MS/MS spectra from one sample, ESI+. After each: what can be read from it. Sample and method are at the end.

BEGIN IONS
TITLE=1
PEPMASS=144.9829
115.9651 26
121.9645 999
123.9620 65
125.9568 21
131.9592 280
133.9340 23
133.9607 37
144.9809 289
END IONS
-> Reads as inorganic or metal-containing ion. Retention time: 622 s.

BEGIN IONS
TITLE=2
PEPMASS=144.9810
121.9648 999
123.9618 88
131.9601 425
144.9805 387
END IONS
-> Reads as inorganic or metal-containing ion. Retention time: 627 s.

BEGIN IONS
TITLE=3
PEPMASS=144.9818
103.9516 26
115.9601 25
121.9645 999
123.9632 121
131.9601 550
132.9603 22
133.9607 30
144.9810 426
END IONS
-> Reads as inorganic or metal-containing ion. Retention time: 614 s.

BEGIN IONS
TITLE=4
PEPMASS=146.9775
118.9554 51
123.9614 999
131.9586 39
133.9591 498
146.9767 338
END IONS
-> Reads as inorganic or metal-containing ion. This scan alone may not settle the call. Retention time: 620 s.

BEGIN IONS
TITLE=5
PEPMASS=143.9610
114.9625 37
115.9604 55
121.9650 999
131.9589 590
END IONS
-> Reads as inorganic or metal-containing ion. This scan alone may not settle the call. Retention time: 602 s.

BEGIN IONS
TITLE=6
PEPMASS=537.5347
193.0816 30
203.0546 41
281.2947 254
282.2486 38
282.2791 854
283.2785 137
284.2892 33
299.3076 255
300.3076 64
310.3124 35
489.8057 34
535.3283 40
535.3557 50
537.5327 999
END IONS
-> Ion formula probably C34H69N2O2+. This scan alone may not settle the call. Retention time: 623 s.
Chance of each structure for C34H68N2O2 [M+H]+: N-[2-(hexadecanoylamino)ethyl]hexadecanamide, CCCCCCCCCCCCCCCC(=O)NCCNC(=O)CCCCCCCCCCCCCCC (0.33); 2-hexyl-N-[2-(2-hexyldecanoylamino)ethyl]decanamide, CCCCCCCCC(CCCCCC)C(=O)NCCNC(=O)C(CCCCCC)CCCCCCCC (0.05); something else (0.62)
Peak assignments: 537.5327 = C34H69N2O2+ precursor; 282.2791 = C18H36NO+; 281.2947 = C18H37N2+

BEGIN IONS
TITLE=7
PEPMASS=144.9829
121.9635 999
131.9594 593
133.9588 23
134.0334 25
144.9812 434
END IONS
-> Reads as inorganic or metal-containing ion. Retention time: 624 s.

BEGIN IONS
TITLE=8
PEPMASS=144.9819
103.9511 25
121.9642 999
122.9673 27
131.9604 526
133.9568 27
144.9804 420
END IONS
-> Reads as inorganic or metal-containing ion. Retention time: 613 s.

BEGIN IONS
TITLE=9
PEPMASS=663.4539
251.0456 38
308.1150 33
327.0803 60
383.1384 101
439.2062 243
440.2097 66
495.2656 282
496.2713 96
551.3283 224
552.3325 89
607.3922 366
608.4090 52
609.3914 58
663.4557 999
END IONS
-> Likely Tris(2,4-di-tert-butylphenyl)phosphate, CC(C)(C)c1ccc(OP(=O)(Oc2ccc(C(C)(C)C)cc2C(C)(C)C)Oc2ccc(C(C)(C)C)cc2C(C)(C)C)c(C(C)(C)C)c1 (C42H63O4P, [M+H]+). Retention time: 603 s.
Chance of each structure for C42H63O4P [M+H]+: Tris(2,4-di-tert-butylphenyl)phosphate, CC(C)(C)c1ccc(OP(=O)(Oc2ccc(C(C)(C)C)cc2C(C)(C)C)Oc2ccc(C(C)(C)C)cc2C(C)(C)C)c(C(C)(C)C)c1 (0.80); something else (0.20)
Peak assignments: 663.4557 = C42H64O4P+ precursor; 607.3922 = C38H56O4P+; 551.3283 = C34H48O4P+; 495.2656 = C30H40O4P+; 383.1384 = C22H24O4P+; 251.0456 = C12H12O4P+

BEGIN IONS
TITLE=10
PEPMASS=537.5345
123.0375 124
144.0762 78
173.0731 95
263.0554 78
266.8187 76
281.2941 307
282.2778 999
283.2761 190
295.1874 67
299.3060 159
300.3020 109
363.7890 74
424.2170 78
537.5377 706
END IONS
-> Fragments with one fitting formula: 144.0762 C5H10N3O2+. Tentative formulas, best first: C34H69N2O2+ (37% of fragment height). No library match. Retention time: 621 s.

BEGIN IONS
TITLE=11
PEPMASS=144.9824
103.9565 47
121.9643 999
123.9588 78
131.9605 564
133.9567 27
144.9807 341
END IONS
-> Reads as inorganic or metal-containing ion. Retention time: 597 s.

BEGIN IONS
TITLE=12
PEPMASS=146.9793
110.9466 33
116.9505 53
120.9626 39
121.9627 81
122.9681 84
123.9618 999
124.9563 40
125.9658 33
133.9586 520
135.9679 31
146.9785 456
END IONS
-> Reads as inorganic or metal-containing ion. Retention time: 618 s.

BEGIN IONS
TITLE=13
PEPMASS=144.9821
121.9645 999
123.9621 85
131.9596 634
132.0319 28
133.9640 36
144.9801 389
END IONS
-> Reads as inorganic or metal-containing ion. Retention time: 593 s.

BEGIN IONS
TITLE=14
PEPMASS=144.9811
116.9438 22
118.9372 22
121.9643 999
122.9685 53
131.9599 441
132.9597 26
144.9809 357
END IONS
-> Reads as inorganic or metal-containing ion. Retention time: 617 s.

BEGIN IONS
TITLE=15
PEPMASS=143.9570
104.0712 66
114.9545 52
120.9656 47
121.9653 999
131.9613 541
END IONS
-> Reads as inorganic or metal-containing ion. This scan alone may not settle the call. Retention time: 592 s.
